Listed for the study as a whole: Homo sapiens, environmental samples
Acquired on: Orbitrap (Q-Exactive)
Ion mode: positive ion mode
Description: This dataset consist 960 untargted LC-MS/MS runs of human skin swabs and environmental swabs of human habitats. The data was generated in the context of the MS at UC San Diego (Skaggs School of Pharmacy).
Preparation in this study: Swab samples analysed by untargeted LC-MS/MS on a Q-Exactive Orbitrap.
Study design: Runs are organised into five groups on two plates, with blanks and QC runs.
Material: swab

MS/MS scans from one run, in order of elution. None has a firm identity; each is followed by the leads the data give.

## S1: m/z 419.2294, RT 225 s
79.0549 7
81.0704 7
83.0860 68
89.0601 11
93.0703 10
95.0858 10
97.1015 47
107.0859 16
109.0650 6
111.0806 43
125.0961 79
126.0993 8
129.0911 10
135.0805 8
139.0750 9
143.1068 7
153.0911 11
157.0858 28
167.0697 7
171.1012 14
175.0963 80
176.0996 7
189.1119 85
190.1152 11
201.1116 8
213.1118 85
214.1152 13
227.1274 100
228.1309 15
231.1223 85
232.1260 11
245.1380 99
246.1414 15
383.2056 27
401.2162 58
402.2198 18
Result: Ion formula probably C20H35O9+. This ion alone may not settle the call. (p = 0.50).
Annotated peaks: 79.0549 C6H7+; 81.0704 C6H9+; 83.0860 C6H11+; 89.0601 C4H9O2+; 93.0703 C7H9+; 95.0858 C7H11+; 97.1015 C7H13+; 107.0859 C8H11+; 109.0650 C7H9O+; 111.0806 C7H11O+; 125.0961 C8H13O+; 129.0911 C7H13O2+; 135.0805 C9H11O+; 139.0750 C8H11O2+; 143.1068 C8H15O2+; 153.0911 C9H13O2+; 157.0858 C8H13O3+; 167.0697 C9H11O3+; 171.1012 C9H15O3+; 175.0963 C8H15O4+; 189.1119 C9H17O4+; 201.1116 C10H17O4+; 213.1118 C11H17O4+; 227.1274 C12H19O4+; 231.1223 C11H19O5+; 245.1380 C12H21O5+; 383.2056 C20H31O7+; 401.2162 C20H33O8+

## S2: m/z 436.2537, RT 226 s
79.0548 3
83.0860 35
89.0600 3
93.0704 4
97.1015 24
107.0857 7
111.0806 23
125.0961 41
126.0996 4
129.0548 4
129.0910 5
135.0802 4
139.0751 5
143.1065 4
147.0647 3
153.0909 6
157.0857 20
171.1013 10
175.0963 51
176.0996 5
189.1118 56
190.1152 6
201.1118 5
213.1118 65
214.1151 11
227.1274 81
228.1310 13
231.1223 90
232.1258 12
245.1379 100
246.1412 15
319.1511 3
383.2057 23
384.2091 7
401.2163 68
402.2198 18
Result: Ion formula probably C20H38NO9+.
Annotated peaks: 83.0860 C6H11+; 97.1015 C7H13+; 107.0857 C8H11+; 111.0806 C7H11O+; 125.0961 C8H13O+; 129.0548 C6H9O3+; 129.0910 C7H13O2+; 135.0802 C9H11O+; 139.0751 C8H11O2+; 143.1065 C8H15O2+; 153.0909 C9H13O2+; 157.0857 C8H13O3+; 171.1013 C9H15O3+; 175.0963 C8H15O4+; 189.1118 C9H17O4+; 201.1118 C10H17O4+; 213.1118 C11H17O4+; 227.1274 C12H19O4+; 231.1223 C11H19O5+; 245.1379 C12H21O5+; 383.2057 C20H31O7+; 401.2163 C20H33O8+

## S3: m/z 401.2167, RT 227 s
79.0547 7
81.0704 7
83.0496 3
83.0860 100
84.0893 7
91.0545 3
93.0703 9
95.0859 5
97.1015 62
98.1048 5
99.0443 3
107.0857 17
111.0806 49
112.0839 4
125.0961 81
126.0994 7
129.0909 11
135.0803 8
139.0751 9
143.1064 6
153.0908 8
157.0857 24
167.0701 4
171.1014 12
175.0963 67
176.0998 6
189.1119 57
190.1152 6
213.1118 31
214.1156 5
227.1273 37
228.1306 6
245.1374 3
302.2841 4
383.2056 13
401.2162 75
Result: Ion formula probably C20H33O8+. (p = 0.70).
Annotated peaks: 79.0547 C6H7+; 81.0704 C6H9+; 83.0860 C6H11+; 93.0703 C7H9+; 95.0859 C7H11+; 97.1015 C7H13+; 107.0857 C8H11+; 111.0806 C7H11O+; 125.0961 C8H13O+; 129.0909 C7H13O2+; 135.0803 C9H11O+; 139.0751 C8H11O2+; 143.1064 C8H15O2+; 153.0908 C9H13O2+; 157.0857 C8H13O3+; 167.0701 C9H11O3+; 171.1014 C9H15O3+; 175.0963 C8H15O4+; 189.1119 C9H17O4+; 213.1118 C11H17O4+; 227.1273 C12H19O4+; 383.2056 C20H31O7+; 401.2162 C20H33O8+ (precursor)

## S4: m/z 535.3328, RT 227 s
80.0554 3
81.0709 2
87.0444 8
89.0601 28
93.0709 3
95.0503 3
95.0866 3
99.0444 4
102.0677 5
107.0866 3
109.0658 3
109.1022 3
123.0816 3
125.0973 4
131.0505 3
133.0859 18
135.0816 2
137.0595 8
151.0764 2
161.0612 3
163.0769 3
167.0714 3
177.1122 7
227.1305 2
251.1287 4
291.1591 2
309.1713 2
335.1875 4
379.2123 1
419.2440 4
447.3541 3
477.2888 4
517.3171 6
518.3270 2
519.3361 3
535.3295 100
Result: Fragments with one fitting formula: 99.0444 C5H7O2+, 89.0601 C4H9O2+, 87.0444 C4H7O2+. Possible markers: 89.0601 (polyethylene glycol unit).

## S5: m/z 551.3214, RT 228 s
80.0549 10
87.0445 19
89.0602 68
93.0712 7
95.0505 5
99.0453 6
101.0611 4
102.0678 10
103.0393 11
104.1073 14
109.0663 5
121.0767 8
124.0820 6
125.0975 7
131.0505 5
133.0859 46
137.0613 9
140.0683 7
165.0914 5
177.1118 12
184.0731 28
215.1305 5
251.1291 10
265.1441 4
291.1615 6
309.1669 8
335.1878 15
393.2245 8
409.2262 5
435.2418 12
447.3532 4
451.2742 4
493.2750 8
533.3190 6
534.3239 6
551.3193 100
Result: Fragments with one fitting formula: 121.0767 C7H9N2+, 104.1073 C5H14NO+, 103.0393 C4H7O3+, 89.0602 C4H9O2+, 87.0445 C4H7O2+. Possible markers: 104.1073 (choline), 89.0602 (polyethylene glycol unit).

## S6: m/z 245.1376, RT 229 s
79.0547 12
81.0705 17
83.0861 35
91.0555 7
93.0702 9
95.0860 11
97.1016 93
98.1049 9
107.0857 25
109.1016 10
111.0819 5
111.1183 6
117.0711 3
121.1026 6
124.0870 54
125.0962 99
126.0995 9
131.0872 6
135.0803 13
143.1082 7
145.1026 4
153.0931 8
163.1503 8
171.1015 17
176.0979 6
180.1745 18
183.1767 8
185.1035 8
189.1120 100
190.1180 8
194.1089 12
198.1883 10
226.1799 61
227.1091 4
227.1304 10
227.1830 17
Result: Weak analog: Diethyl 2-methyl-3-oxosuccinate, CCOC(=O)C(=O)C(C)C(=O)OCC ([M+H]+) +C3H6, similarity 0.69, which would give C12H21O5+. Formula candidates: C12H21O5+, score 0.84. If right, neutral C12H20O5, [M+H]+. Under C12H21O5+: assigned ions: 189.1120 C9H17O4+, 171.1015 C9H15O3+, 135.0803 C9H11O+, 125.0962 C8H13O+, 109.1016 C8H13+, 107.0857 C8H11+, 97.1016 C7H13+, 95.0860 C7H11+, 93.0702 C7H9+, 83.0861 C6H11+, 81.0705 C6H9+, 79.0547 C6H7+. Precursor loses C6H10O5 to 83.0861.

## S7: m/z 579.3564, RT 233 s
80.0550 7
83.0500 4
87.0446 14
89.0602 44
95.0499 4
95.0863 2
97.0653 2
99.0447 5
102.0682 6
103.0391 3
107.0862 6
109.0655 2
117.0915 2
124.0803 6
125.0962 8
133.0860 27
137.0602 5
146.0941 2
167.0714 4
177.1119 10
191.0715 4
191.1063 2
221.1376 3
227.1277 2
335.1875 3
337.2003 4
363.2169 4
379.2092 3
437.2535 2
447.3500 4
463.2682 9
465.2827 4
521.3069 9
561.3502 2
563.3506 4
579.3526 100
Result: Fragments with one fitting formula: 137.0602 C8H9O2+, 125.0962 C8H13O+, 117.0915 C6H13O2+, 109.0655 C7H9O+, 107.0862 C8H11+, 103.0391 C4H7O3+, 99.0447 C5H7O2+, 95.0499 C6H7O+, 89.0602 C4H9O2+, 87.0446 C4H7O2+, 83.0500 C5H7O+. Possible markers: 89.0602 (polyethylene glycol unit).

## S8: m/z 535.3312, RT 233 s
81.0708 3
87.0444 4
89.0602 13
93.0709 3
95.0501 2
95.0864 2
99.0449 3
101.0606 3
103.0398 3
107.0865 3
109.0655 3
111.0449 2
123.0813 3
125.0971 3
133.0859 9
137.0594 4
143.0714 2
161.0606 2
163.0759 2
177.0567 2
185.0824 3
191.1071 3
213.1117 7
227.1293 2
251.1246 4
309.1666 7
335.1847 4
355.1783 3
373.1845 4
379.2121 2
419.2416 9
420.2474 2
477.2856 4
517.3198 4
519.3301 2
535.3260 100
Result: Fragments with one fitting formula: 123.0813 C8H11O+, 111.0449 C6H7O2+, 109.0655 C7H9O+, 103.0398 C4H7O3+, 101.0606 C5H9O2+, 99.0449 C5H7O2+, 95.0864 C7H11+, 89.0602 C4H9O2+, 87.0444 C4H7O2+. Possible markers: 89.0602 (polyethylene glycol unit).
